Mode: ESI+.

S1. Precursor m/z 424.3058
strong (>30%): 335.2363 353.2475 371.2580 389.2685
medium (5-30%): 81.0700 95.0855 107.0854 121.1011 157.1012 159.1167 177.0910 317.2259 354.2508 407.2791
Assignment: Likely CC(CCC(=O)O)C1CCC2C3C(=O)C(O)C4CC(O)CCC4(C)C3CCC12C or a close isomer (C24H38O5, [M+NH4]+). Class: Steroids and steroid derivatives. RT 288 s.
Assigned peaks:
- 407.2791 C24H39O5+
- 389.2685 C24H37O4+
- 371.2580 C24H35O3+
- 353.2475 C24H33O2+
- 335.2363 C24H31O+
- 177.0910 C11H13O2+
- 159.1167 C12H15+
- 157.1012 C12H13+
- 121.1011 C9H13+
- 107.0854 C8H11+
- 95.0855 C7H11+
- 81.0700 C6H9+
Ranked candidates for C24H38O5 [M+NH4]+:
- CC(CCC(=O)O)C1CCC2C3C(=O)C(O)C4CC(O)CCC4(C)C3CCC12C, p=0.14
- none of these, p=0.86

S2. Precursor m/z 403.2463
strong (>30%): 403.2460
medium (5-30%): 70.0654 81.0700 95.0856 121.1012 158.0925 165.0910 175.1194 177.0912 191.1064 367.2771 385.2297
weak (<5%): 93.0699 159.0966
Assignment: Low-mass fragments fit 158.0925 C6H12N3O2+, 121.1012 C9H13+, 95.0856 C7H11+, 93.0699 C7H9+, 81.0700 C6H9+, 70.0654 C4H8N+. RT 297 s.

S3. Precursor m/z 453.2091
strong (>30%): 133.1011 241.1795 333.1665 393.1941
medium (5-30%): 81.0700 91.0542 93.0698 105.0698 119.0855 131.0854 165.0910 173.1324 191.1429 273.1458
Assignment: Neutral losses: C6H12O6 to 273.1458. Low-mass fragments fit 173.1324 C13H17+, 131.0854 C10H11+, 119.0855 C9H11+, 105.0698 C8H9+, 93.0698 C7H9+, 91.0542 C7H7+, 81.0700 C6H9+. RT 294 s.

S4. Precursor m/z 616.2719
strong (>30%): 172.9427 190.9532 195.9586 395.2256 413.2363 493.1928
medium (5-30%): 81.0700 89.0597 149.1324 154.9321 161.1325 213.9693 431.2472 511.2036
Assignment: Low-mass fragments fit 161.1325 C12H17+, 149.1324 C11H17+, 89.0597 C4H9O2+, 81.0700 C6H9+. RT 295 s.

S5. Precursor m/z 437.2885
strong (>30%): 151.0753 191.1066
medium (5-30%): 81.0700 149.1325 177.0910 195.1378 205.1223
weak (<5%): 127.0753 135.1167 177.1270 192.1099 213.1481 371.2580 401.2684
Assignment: C25H41O6+; most likely C25H40O6 as [M+H]+. No structure assigned. RT 292 s.
Assigned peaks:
- 401.2684 C25H37O4+
- 371.2580 C24H35O3+
- 213.1481 C12H21O3+
- 205.1223 C13H17O2+
- 195.1378 C12H19O2+
- 191.1066 C12H15O2+
- 177.1270 C12H17O+
- 177.0910 C11H13O2+
- 151.0753 C9H11O2+
- 149.1325 C11H17+
- 135.1167 C10H15+
- 81.0700 C6H9+

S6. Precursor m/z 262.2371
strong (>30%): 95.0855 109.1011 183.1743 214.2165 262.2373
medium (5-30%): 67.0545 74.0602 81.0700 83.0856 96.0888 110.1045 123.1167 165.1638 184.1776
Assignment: Tentative composition C14H32NO3+. RT 293 s.
Assigned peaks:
- 262.2373 precursor
- 214.2165 C13H28NO+
- 183.1743 C12H23O+
- 165.1638 C12H21+
- 123.1167 C9H15+
- 109.1011 C8H13+
- 95.0855 C7H11+
- 83.0856 C6H11+
- 81.0700 C6H9+
- 74.0602 C3H8NO+
- 67.0545 C5H7+

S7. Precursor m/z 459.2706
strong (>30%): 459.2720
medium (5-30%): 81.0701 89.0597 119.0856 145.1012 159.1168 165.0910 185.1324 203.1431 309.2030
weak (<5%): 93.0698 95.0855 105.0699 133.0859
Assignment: Tentative composition C25H40NaO6+. RT 293 s.
Assigned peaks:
- 459.2720 precursor
- 309.2030 C16H30NaO4+
- 203.1431 C14H19O+
- 185.1324 C14H17+
- 165.0910 C10H13O2+
- 159.1168 C12H15+
- 145.1012 C11H13+
- 119.0856 C9H11+
- 105.0699 C8H9+
- 95.0855 C7H11+
- 93.0698 C7H9+
- 81.0701 C6H9+

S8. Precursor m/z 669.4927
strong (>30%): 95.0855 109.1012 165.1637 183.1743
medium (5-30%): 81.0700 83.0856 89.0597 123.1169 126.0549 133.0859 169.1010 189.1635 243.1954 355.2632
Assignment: Ranked ion formulas (unconfirmed): C38H69O9+, score 0.73. The first would be C38H68O9 as [M+H]+. Assuming C38H69O9+: fragment formulas: 355.2632 C24H35O2+, 243.1954 C14H27O3+, 189.1635 C14H21+, 183.1743 C12H23O+, 169.1010 C13H13+, 165.1637 C12H21+, 123.1169 C9H15+, 109.1012 C8H13+, 95.0855 C7H11+, 83.0856 C6H11+, 81.0700 C6H9+. RT 295 s.

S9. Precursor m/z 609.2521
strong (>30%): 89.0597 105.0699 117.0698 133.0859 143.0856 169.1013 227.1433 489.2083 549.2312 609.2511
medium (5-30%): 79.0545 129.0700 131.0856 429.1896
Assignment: C28H42NaO13+; most likely C28H42O13 as [M+Na]+. No structure assigned. RT 296 s.
Assigned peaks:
- 609.2511 precursor
- 549.2312 C26H38NaO11+
- 489.2083 C24H34NaO9+
- 429.1896 C22H30NaO7+
- 227.1433 C16H19O+
- 169.1013 C13H13+
- 143.0856 C11H11+
- 131.0856 C10H11+
- 129.0700 C10H9+
- 117.0698 C9H9+
- 105.0699 C8H9+
- 89.0597 C4H9O2+
- 79.0545 C6H7+

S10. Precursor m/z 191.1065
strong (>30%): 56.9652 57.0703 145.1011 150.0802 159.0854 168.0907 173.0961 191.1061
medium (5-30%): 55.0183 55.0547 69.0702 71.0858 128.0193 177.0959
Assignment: The ion is C12H15O2+. Some main peaks are unassigned, so the spectrum may be mixed. RT 290 s.

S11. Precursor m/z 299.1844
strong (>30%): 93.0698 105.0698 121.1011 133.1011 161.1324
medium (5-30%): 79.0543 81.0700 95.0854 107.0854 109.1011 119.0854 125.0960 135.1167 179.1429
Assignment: C16H27O5+; most likely C16H26O5 as [M+H]+. No structure assigned. RT 291 s.
Assigned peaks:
- 179.1429 C12H19O+
- 161.1324 C12H17+
- 135.1167 C10H15+
- 125.0960 C8H13O+
- 121.1011 C9H13+
- 119.0854 C9H11+
- 109.1011 C8H13+
- 107.0854 C8H11+
- 105.0698 C8H9+
- 95.0854 C7H11+
- 93.0698 C7H9+
- 81.0700 C6H9+
- 79.0543 C6H7+

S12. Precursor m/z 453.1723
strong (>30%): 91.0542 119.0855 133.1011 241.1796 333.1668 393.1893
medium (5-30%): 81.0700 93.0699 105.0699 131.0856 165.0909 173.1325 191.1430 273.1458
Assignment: C20H30NaO10+; most likely C20H30O10 as [M+Na]+. No structure assigned. RT 294 s.
Assigned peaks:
- 333.1668 C17H26NaO5+
- 273.1458 C15H22NaO3+
- 241.1796 C14H25O3+
- 191.1430 C13H19O+
- 173.1325 C13H17+
- 165.0909 C10H13O2+
- 131.0856 C10H11+
- 119.0855 C9H11+
- 105.0699 C8H9+
- 93.0699 C7H9+
- 91.0542 C7H7+
- 81.0700 C6H9+
Ranked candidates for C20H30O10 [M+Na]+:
- CC(=O)OC(C)CC(CC(CC1CC(OC(C)=O)CC(=O)O1)OC(C)=O)OC(C)=O, p=0.22
- CC(=O)OCC1C(COC(C)=O)C(COC(C)=O)C(COC(C)=O)C1COC(C)=O, p=0.04
- none of these, p=0.74

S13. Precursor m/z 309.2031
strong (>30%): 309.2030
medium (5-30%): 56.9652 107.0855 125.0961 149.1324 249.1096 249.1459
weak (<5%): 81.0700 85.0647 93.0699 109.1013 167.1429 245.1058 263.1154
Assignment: Tentative composition C16H30NaO4+. RT 292 s.
Assigned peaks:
- 309.2030 precursor
- 249.1459 C13H22NaO3+
- 167.1429 C11H19O+
- 149.1324 C11H17+
- 125.0961 C8H13O+
- 109.1013 C8H13+
- 107.0855 C8H11+
- 93.0699 C7H9+
- 85.0647 C5H9O+
- 81.0700 C6H9+

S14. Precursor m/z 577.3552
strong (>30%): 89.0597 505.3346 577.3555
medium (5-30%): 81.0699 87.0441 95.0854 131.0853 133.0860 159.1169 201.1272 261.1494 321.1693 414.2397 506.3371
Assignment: Tentative composition C27H54NaO11+. RT 295 s.
Assigned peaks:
- 577.3555 precursor
- 261.1494 C16H21O3+
- 201.1272 C14H17O+
- 159.1169 C12H15+
- 131.0853 C10H11+
- 95.0854 C7H11+
- 89.0597 C4H9O2+
- 87.0441 C4H7O2+
- 81.0699 C6H9+
Ranked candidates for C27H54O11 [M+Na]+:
- CCCCCCCCOCCOCCOCCOCCOCCOCCOCCOCCOCCC(=O)O, p=0.43
- none of these, p=0.57

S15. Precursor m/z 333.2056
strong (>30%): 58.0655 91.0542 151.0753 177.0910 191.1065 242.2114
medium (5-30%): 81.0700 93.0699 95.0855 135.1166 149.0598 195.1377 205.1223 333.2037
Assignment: C20H29O4+; most likely C20H28O4 as [M+H]+. No structure assigned. RT 286 s.
Assigned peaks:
- 333.2037 precursor
- 205.1223 C13H17O2+
- 195.1377 C12H19O2+
- 191.1065 C12H15O2+
- 177.0910 C11H13O2+
- 151.0753 C9H11O2+
- 149.0598 C9H9O2+
- 135.1166 C10H15+
- 95.0855 C7H11+
- 93.0699 C7H9+
- 91.0542 C7H7+
- 81.0700 C6H9+
Ranked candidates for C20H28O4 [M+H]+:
- 7'-carboxy-gamma-tocotrienol, CC(=CCCC1(C)CCc2cc(O)c(C)c(C)c2O1)CCC(=O)O, p=0.37
- CCOC(=O)C(C)=CCCC1(C)CCc2cc(O)c(C)c(C)c2O1, p=0.11
- none of these, p=0.52

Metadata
Source: Homo sapiens
Instrument: Q Exactive
Study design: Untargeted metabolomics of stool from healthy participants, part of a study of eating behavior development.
Material: stool
Method: C18 RP-UHPLC, Q Exactive, positive mode
Extract: ethanol-water (9:1)
Clinical group: healthy
Dataset: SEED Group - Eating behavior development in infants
Tags: Metabolomics
